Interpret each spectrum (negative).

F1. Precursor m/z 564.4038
564.404; 100 [precursor] / 367.358; 75 [C24H47O2-] / 196.037; 6 [C5H11NO5P-]
ID: Tentatively the lipid LPE 24:0 (C29H60NO7P, [M-H]-). Confidence 0.60. tR 11.6 min. Energy setting: 21.5.

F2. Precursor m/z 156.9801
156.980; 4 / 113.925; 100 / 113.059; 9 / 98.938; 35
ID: Likely inorganic or metal-containing ion. Confidence 0.80. tR 11.6 min. Energy setting: 21.5.

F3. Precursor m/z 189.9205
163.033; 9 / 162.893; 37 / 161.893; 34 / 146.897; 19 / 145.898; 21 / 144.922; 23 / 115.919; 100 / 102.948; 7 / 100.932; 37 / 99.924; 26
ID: Likely inorganic or metal-containing ion. Confidence 0.80. tR 11.6 min. Energy setting: 21.5.

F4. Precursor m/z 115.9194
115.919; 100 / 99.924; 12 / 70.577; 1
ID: Likely inorganic or metal-containing ion. This scan alone may not settle the call. Confidence 0.78. tR 11.5 min. Energy setting: 21.5.

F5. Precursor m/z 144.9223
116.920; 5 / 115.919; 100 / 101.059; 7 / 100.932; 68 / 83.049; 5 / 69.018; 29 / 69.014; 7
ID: Likely inorganic or metal-containing ion. Confidence 0.80. tR 11.6 min. Energy setting: 21.5.

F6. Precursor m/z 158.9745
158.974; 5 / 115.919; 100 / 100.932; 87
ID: Likely inorganic or metal-containing ion. Confidence 0.80. tR 11.6 min. Energy setting: 21.5.

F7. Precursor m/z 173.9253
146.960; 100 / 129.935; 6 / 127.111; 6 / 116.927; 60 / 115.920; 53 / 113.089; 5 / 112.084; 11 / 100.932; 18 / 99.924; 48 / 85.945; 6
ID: Likely inorganic or metal-containing ion. Confidence 0.80. tR 11.5 min. Energy setting: 21.5.

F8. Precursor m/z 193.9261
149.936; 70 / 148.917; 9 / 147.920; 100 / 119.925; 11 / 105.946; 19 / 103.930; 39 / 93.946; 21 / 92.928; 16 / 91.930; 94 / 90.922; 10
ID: Likely inorganic or metal-containing ion. Confidence 0.80. tR 11.5 min. Energy setting: 21.5.

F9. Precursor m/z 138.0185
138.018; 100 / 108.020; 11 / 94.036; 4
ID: Likely inorganic or metal-containing ion. This scan alone may not settle the call. Confidence 0.78. tR 11.6 min. Energy setting: 21.5.

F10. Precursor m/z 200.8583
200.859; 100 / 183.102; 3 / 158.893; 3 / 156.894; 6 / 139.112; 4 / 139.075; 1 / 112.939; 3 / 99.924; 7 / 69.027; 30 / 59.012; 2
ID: Likely inorganic or metal-containing ion. This scan alone may not settle the call. Confidence 0.78. The spectrum may be mixed. tR 11.5 min. Energy setting: 21.5.

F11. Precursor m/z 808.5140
808.514; 86 [precursor] / 762.471; 6 [C42H69NO9P-] / 546.283; 5 [C26H45NO9P-] / 279.233; 100 [C18H31O2-] / 277.217; 67 [C18H29O2-]
ID: Probably PS 38:5, C44H76NO10P, as [M-H]-. Confidence 0.79. tR 11.5 min. Energy setting: 21.5.

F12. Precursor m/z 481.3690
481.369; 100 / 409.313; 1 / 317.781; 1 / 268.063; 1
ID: The ion is C32H49O3-. tR 11.6 min. Energy setting: 21.5.

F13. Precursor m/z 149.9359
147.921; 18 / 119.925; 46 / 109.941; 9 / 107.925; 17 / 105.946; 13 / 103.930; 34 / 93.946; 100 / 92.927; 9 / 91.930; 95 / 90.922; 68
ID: Likely inorganic or metal-containing ion. Confidence 0.80. tR 11.6 min. Energy setting: 21.5.

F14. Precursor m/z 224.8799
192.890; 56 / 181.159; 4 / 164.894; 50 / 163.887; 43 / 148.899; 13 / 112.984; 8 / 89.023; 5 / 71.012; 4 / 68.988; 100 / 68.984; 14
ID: Likely inorganic or metal-containing ion. Confidence 0.80. tR 11.6 min. Energy setting: 21.5.

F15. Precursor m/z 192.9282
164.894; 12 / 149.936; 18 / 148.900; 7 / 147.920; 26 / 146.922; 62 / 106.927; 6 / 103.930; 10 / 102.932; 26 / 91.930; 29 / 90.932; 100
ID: Likely inorganic or metal-containing ion. Confidence 0.80. tR 11.5 min. Energy setting: 21.5.

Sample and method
Species: Solanum lycopersicum
Acquired on: Thermo Q Exactive Plus Orbitrap
Study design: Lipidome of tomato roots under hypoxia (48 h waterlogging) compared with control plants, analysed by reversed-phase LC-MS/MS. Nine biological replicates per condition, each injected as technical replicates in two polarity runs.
Treatment: control (no waterlogging)
Material: roots
Extract: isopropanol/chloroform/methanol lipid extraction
Method: C30 reversed phase, negative mode
Strain: Moneymaker
Study: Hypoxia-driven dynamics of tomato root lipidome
